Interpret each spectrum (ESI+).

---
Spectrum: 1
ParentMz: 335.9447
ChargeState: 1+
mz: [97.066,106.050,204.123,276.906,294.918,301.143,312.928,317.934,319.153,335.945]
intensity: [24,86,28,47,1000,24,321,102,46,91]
Reads as inorganic or metal-containing ion. Estimated probability 0.80. RT = 456 s

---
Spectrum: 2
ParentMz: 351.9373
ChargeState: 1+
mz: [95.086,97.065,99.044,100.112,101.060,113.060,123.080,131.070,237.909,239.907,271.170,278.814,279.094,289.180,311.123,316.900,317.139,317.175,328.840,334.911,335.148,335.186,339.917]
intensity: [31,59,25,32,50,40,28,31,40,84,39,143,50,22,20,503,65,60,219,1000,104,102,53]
Reads as inorganic or metal-containing ion. A better scan would help confirm this. Estimated probability 0.78. RT = 456 s

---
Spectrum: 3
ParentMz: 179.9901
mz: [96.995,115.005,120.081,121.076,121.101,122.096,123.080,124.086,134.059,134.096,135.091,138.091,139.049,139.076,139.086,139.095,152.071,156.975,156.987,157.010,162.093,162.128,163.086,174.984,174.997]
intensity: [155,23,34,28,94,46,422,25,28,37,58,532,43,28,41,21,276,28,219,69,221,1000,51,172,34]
Unassigned. RT = 456 s

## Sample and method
Source given for the study: environmental samples
Acquired on: Q Exactive
Material: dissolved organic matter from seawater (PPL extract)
Extract: solid phase extraction (PPL), methanol
Method: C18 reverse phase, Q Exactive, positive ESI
Dataset: Lab ETNP 2017 and 2018
MassIVE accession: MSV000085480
